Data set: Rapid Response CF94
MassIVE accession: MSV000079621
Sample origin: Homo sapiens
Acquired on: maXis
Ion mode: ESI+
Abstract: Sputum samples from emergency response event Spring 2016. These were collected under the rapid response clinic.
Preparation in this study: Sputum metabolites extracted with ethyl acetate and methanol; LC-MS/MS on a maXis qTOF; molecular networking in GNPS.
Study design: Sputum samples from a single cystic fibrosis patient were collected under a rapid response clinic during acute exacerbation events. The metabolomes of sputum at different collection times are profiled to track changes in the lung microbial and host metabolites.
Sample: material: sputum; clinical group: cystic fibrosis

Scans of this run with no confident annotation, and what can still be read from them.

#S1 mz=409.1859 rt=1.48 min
>25%: 188.0694 [C9H8N4O+•] 189.0721 205.0947
5-25%: 115.0514 115.0898 118.0663 120.0816 [C8H10N+] 122.9846 127.0851 129.0984 136.0762 [C8H10NO+] 144.0841 146.0593 [C9H8NO+] 152.1453 159.0906 165.0645 168.0813 [C12H10N+] 170.0922 [C7H12N3O2+] 196.9812 209.1254 [C6H17N4O4+] 223.0673 229.1159 250.1020 253.0846 282.1276 [C21H16N+] 315.1570 335.2425 342.1895
Annotation?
Tentative composition C22H25N4O4+.

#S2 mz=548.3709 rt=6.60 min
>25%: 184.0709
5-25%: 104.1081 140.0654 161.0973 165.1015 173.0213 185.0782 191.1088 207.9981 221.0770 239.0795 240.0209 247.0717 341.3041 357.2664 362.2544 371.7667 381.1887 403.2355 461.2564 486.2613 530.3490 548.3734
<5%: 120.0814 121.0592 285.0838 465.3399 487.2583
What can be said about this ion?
The ion is C28H55NO7P+.

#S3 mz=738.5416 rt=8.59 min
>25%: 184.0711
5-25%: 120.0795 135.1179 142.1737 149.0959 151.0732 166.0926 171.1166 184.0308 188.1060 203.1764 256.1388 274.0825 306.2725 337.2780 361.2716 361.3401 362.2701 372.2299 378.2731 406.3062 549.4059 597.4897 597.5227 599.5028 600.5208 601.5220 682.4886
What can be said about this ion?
Tentative composition C42H77NO7P+.

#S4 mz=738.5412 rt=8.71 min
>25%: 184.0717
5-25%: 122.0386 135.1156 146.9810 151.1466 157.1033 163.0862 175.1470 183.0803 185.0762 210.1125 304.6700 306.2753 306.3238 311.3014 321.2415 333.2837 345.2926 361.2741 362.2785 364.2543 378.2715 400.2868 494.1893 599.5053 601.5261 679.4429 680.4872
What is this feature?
Tentative composition C42H77NO7P+.

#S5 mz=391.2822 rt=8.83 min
>25%: 149.0229 [C8H5O3+]
5-25%: 98.9875 109.0452 111.0657 121.0270 121.0985 122.0255 123.0398 129.1008 144.0667 150.0243 151.0270 167.0333 [C8H7O4+] 168.0403 168.0815 179.0764 184.0715 184.1417 207.1297 207.1726 221.1479 245.1352 318.2703 319.2249 322.3436 347.1977 389.3376 391.2789
What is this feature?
Tentative composition C24H39O4+. Class: Benzene and substituted derivatives.
Ranked candidates for C24H38O4 [M+H]+: Dioctyl Phthalate, CCCCCCCCOC(=O)c1ccccc1C(=O)OCCCCCCCC, p=6% | 2-hexadecoxycarbonylbenzoic acid, CCCCCCCCCCCCCCCCOC(=O)c1ccccc1C(=O)O, p=5% | 1-O-heptyl 2-O-nonyl benzene-1,2-dicarboxylate, CCCCCCCCCOC(=O)c1ccccc1C(=O)OCCCCCCC, p=3% | other, p=86%

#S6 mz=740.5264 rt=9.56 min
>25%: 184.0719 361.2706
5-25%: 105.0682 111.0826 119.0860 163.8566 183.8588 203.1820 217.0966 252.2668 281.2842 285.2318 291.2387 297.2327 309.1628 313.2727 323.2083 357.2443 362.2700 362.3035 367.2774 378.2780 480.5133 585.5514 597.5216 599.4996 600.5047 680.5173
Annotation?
Tentative composition C41H75NO8P+.

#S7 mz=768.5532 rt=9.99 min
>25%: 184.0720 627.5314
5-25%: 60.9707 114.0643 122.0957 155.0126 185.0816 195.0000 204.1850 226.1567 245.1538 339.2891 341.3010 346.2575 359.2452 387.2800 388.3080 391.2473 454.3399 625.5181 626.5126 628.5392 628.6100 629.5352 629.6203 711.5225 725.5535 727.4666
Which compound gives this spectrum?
The ion is C43H79NO8P+.

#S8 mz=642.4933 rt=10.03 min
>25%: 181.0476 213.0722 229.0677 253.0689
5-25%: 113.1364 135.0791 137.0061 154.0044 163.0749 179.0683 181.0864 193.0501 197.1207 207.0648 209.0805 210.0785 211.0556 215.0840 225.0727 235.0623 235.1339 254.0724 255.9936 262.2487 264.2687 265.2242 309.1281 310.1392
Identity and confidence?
Tentative composition C36H68NO8+. A better scan would help confirm this.

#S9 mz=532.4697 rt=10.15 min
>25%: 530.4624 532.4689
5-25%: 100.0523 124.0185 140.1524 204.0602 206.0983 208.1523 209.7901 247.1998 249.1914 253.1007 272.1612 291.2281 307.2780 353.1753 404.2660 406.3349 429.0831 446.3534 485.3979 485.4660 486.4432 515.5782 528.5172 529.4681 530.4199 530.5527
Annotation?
Tentative composition C32H63NNaO3+. This ion alone may not settle the call. Much of the strong signal is not assigned to this ion.

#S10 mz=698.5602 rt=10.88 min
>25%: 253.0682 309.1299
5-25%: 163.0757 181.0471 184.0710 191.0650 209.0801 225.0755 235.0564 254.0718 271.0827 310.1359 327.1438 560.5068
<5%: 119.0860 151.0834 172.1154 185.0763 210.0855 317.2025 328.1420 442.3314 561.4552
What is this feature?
Tentative composition C40H76NO8+.

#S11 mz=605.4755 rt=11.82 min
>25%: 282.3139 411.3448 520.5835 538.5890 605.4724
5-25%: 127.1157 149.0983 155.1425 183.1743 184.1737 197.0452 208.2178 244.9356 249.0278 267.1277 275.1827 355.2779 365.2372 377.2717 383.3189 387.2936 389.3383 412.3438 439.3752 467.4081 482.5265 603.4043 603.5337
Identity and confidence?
Tentative composition C35H66NaO6+. Much of the strong signal is not assigned to this ion.

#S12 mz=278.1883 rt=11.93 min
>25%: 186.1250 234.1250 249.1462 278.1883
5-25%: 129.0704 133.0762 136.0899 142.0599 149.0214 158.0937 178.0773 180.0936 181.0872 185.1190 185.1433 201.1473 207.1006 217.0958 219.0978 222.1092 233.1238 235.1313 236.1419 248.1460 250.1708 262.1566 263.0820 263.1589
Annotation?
Tentative composition C20H24N+. Much of the strong signal is not assigned to this ion.

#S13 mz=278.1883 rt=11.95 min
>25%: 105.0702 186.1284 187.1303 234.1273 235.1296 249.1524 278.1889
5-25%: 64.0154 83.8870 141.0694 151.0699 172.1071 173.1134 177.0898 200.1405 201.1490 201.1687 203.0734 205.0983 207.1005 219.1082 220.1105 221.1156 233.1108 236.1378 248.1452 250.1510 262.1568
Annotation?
The ion is C20H24N+. Much of the strong signal is not assigned to this ion.

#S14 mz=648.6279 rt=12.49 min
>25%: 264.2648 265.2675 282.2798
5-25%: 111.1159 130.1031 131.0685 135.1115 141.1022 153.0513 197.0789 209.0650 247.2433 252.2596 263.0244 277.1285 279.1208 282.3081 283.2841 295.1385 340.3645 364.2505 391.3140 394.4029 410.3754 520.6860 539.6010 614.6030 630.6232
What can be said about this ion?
The ion is C42H82NO3+. Much of the strong signal is not assigned to this ion.
